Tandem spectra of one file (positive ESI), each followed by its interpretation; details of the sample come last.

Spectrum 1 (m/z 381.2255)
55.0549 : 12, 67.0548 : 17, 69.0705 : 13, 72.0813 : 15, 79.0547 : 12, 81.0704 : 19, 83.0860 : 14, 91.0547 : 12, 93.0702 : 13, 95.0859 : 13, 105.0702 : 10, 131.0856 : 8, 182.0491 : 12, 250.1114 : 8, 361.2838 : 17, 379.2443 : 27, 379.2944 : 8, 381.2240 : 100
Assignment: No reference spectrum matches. No formula scored well. Small ions: 83.0860 C6H11+, 81.0704 C6H9+, 72.0813 C4H10N+, 69.0705 C5H9+, 67.0548 C5H7+. tR 157 s.

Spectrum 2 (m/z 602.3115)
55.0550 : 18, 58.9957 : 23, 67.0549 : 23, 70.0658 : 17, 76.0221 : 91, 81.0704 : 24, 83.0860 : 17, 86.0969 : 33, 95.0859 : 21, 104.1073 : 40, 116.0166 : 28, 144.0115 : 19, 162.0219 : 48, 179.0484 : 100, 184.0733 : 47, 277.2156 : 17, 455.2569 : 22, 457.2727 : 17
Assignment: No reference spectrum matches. No formula scored well. Small ions: 104.1073 C5H14NO+, 95.0859 C7H11+, 86.0969 C5H12N+, 81.0704 C6H9+, 67.0549 C5H7+. Often a marker: 104.1073 (choline); isomers are possible. tR 157 s.

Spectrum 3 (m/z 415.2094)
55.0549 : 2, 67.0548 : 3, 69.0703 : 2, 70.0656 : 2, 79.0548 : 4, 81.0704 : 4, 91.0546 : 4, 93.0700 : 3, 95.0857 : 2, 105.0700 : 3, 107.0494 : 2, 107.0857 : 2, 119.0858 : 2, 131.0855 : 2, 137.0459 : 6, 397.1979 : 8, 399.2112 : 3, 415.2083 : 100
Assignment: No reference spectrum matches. No formula scored well. Small ions: 93.0700 C7H9+, 91.0546 C7H7+, 81.0704 C6H9+, 79.0548 C6H7+, 67.0548 C5H7+. Often a marker: 91.0546 (benzyl or tropylium); isomers are possible. tR 159 s.

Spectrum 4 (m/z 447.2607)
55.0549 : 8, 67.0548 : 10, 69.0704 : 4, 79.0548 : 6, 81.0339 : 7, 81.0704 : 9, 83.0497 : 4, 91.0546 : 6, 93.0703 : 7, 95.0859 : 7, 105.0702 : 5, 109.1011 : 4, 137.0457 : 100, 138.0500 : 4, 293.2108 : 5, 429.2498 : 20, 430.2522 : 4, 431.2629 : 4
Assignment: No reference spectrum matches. Formula candidates: C23H35N4O5+ (score 0.63, explains 89%); C23H43O4S2+ (score 0.08, explains 93%). The first would be C23H34N4O5 as [M+H]+. Under C23H35N4O5+: main product ions: 429.2498 C23H33N4O4+, 81.0704 C6H9+, 67.0548 C5H7+. Losses from the precursor: H2O to 429.2498. tR 161 s.

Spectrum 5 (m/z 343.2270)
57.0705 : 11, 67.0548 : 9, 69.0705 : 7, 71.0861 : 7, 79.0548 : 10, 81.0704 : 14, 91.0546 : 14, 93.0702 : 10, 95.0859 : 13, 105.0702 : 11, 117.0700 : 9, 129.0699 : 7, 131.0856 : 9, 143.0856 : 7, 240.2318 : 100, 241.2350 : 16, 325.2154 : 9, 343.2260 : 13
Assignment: Main product ions: 91.0546 C7H7+, 81.0704 C6H9+. Composition C22H31O3+; not identified further. Some main peaks are unassigned, so the spectrum may be mixed. tR 161 s.

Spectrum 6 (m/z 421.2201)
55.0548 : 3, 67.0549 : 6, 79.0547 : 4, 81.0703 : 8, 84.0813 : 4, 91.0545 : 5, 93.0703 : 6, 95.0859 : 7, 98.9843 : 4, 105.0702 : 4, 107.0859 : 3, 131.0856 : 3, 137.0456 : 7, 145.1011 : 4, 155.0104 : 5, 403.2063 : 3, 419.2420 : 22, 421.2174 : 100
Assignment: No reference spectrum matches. No formula scored well. Small ions: 95.0859 C7H11+, 93.0703 C7H9+, 91.0545 C7H7+, 81.0703 C6H9+, 67.0549 C5H7+. Often a marker: 91.0545 (benzyl or tropylium); isomers are possible. tR 162 s.

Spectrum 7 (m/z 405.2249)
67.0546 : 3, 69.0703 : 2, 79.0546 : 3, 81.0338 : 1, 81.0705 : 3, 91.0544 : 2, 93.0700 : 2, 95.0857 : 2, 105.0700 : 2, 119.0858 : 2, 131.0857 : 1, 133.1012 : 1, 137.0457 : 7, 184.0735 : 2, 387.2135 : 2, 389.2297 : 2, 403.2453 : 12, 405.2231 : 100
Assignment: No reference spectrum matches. No formula scored well. Small ions: 95.0857 C7H11+, 93.0700 C7H9+, 81.0705 C6H9+, 79.0546 C6H7+, 67.0546 C5H7+. tR 164 s.

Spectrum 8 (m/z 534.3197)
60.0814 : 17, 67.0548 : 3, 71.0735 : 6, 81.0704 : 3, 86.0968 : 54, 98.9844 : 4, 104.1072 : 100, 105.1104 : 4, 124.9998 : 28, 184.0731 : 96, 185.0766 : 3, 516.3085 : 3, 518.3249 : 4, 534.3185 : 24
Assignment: Fragment formulas: 184.0731 C5H15NO4P+, 104.1072 C5H14NO+, 86.0968 C5H12N+. Probably PC 18:2, C26H48NO8P, as [M+H]+. Confidence 0.86. tR 164 s.

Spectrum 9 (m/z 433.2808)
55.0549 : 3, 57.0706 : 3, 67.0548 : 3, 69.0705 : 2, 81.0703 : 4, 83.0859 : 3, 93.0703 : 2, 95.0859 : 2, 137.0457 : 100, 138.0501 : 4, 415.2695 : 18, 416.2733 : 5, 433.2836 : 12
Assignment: Fragment formulas: 415.2695 C23H35N4O3+, 137.0457 C5H5N4O+. Best ion formula, uncertain: C23H37N4O4+. Confidence 0.54. tR 166 s.

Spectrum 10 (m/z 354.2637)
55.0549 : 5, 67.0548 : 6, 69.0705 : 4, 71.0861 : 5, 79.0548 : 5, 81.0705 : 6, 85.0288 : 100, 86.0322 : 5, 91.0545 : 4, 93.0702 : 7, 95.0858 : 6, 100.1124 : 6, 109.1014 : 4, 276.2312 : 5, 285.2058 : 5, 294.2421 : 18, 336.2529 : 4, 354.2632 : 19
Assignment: Fragments: 294.2421 C18H32NO2+, 85.0288 C4H5O2+. Tentatively the lipid CAR 13:2 (C20H35NO4, [M+H]+). Confidence 0.67. tR 171 s.

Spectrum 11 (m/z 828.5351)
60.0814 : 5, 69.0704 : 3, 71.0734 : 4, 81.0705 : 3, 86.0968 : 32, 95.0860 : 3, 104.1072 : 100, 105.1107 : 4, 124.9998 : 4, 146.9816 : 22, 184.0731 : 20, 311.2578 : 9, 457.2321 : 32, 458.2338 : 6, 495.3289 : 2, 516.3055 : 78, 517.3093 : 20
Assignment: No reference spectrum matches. No formula scored well. Small ions: 104.1072 C5H14NO+, 86.0968 C5H12N+, 60.0814 C3H10N+. Often a marker: 104.1072 (choline); isomers are possible. tR 172 s.

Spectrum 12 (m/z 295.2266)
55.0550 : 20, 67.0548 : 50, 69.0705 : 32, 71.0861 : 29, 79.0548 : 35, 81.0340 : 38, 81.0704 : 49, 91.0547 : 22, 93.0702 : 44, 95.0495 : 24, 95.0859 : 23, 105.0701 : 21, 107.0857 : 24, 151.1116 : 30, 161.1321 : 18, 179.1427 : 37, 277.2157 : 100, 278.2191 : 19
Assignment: Tentatively the lipid FA 18:3;O (C18H30O3, [M+H]+). Confidence 0.55. tR 181 s.

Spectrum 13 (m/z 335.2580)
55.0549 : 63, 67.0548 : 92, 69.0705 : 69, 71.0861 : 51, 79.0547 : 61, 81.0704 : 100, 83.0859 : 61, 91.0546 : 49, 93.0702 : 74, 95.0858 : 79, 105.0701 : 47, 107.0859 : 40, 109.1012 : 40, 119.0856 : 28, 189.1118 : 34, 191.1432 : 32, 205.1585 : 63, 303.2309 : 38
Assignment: Fragments: 95.0858 C7H11+, 93.0702 C7H9+, 81.0704 C6H9+, 67.0548 C5H7+. Tentatively the lipid MG 18:3 (C21H36O4, [M+H-H2O]+). Confidence 0.57. tR 196 s.

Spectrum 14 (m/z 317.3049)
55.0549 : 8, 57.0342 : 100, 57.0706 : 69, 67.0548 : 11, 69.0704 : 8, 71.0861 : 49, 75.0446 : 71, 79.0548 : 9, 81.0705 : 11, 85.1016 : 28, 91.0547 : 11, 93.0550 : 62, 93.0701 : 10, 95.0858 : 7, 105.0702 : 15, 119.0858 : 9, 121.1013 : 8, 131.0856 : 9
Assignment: Fragment formulas: 75.0446 C3H7O2+, 57.0342 C3H5O+. Probably MG O-16:0, C19H40O3, as [M+H]+. Confidence 0.78. tR 199 s.

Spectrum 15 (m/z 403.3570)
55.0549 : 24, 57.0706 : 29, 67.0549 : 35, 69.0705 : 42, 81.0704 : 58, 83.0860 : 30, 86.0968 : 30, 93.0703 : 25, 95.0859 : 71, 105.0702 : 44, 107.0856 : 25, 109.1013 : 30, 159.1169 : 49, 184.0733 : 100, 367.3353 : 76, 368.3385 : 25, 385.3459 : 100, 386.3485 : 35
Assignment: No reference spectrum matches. No formula scored well. Losses from the precursor: H2O to 385.3459, 2 H2O to 367.3353. Small ions: 159.1169 C12H15+, 105.0702 C8H9+, 95.0859 C7H11+, 81.0704 C6H9+, 69.0705 C5H9+. tR 214 s.

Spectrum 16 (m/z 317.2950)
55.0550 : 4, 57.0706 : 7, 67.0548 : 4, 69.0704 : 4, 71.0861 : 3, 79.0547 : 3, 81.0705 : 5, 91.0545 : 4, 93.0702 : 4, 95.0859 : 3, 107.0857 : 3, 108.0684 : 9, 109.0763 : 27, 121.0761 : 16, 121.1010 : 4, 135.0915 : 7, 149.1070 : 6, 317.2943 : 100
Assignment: Fragments: 135.0915 C8H11N2+, 121.0761 C7H9N2+, 109.0763 C6H9N2+. Best ion formula, uncertain: C21H37N2+. Confidence 0.56. tR 217 s.
Structure candidates for C21H36N2 [M+H]+, most likely first: Irehdiamine A, CC(N)C1CCC2C3CC=C4CC(N)CCC4(C)C3CCC12C: 15% | other: 85%

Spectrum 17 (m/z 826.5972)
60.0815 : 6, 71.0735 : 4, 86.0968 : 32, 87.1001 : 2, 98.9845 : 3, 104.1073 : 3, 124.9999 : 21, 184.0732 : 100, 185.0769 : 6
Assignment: Fragments: 184.0732 C5H15NO4P+, 124.9999 C2H6O4P+, 86.0968 C5H12N+, 60.0815 C3H10N+. Ion C46H85NO9P+, likely [M+H]+ of C46H84NO9P; structure open. Class: Glycerophospholipids. Confidence 0.87. tR 221 s.

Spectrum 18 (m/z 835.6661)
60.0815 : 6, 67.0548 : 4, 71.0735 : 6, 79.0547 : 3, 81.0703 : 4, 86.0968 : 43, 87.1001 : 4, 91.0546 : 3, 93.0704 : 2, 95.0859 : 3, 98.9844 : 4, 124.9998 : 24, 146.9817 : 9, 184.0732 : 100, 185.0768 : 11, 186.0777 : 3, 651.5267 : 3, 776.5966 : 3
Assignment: Fragments: 146.9817 C2H5NaO4P+, 86.0968 C5H12N+. Best ion formula, uncertain: C47H93N2NaO6P+. Confidence 0.69. tR 227 s.

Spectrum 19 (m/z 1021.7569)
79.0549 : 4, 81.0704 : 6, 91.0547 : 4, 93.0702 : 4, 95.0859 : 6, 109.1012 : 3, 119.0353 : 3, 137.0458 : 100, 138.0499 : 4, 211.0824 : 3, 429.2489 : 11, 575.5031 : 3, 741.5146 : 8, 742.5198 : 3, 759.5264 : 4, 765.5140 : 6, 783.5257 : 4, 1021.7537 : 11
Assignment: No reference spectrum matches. No formula scored well. Small ions: 95.0859 C7H11+, 81.0704 C6H9+. tR 283 s.

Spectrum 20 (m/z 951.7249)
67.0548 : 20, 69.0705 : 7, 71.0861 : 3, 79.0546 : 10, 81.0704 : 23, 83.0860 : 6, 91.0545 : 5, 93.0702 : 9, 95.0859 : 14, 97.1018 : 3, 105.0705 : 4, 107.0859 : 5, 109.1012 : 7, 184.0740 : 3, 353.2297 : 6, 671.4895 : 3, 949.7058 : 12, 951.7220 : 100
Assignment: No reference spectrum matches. No formula scored well. Small ions: 95.0859 C7H11+, 93.0702 C7H9+, 81.0704 C6H9+, 79.0546 C6H7+, 67.0548 C5H7+. tR 284 s.

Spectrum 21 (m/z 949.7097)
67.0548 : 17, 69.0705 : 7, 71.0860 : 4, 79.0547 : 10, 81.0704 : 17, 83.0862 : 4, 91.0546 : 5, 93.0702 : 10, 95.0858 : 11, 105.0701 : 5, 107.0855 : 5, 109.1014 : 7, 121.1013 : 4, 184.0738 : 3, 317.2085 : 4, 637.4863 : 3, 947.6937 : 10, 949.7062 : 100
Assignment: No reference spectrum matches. No formula scored well. Small ions: 95.0858 C7H11+, 93.0702 C7H9+, 81.0704 C6H9+, 79.0547 C6H7+, 67.0548 C5H7+. tR 286 s.

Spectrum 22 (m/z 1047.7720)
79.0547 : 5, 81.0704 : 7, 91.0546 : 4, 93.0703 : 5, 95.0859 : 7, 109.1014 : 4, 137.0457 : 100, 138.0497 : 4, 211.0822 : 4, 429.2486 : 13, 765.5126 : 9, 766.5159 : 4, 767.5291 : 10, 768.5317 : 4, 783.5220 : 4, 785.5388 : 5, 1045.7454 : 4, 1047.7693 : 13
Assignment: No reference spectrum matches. No formula scored well. Small ions: 95.0859 C7H11+, 81.0704 C6H9+. tR 288 s.

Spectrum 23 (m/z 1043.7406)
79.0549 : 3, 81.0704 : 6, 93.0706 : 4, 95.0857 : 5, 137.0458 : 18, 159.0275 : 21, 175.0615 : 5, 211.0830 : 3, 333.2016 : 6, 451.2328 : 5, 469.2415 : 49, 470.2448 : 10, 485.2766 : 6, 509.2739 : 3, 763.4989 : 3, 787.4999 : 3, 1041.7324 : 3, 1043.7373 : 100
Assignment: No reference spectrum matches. No formula scored well. Small ions: 95.0857 C7H11+, 93.0706 C7H9+, 81.0704 C6H9+, 79.0549 C6H7+. tR 289 s.

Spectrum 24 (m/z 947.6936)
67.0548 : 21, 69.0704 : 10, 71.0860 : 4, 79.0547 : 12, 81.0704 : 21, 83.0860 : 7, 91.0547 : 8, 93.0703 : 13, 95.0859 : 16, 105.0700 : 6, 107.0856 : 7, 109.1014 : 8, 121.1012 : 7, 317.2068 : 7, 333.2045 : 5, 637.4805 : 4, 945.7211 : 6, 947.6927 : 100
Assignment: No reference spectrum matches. No formula scored well. Small ions: 95.0859 C7H11+, 93.0703 C7H9+, 81.0704 C6H9+, 79.0547 C6H7+, 67.0548 C5H7+. tR 292 s.

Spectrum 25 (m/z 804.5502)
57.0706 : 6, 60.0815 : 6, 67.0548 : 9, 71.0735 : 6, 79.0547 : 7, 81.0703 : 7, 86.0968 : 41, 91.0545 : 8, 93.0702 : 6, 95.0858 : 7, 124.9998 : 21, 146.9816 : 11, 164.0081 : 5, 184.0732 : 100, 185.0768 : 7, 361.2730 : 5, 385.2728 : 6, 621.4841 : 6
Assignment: Fragment formulas: 146.9816 C2H5NaO4P+, 86.0968 C5H12N+, 67.0548 C5H7+. Best ion formula, uncertain: C44H80NNaO8P+. Class: Glycerophospholipids. Confidence 0.88. tR 293 s.

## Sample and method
Source: Mus musculus
Instrument: Q Exactive Plus
This injection: intestine segment position: B; time: 10 days of treatment; treatment: benznidazole; material: large intestine tissue; health: acute Chagas disease (T. cruzi infected)
Dataset: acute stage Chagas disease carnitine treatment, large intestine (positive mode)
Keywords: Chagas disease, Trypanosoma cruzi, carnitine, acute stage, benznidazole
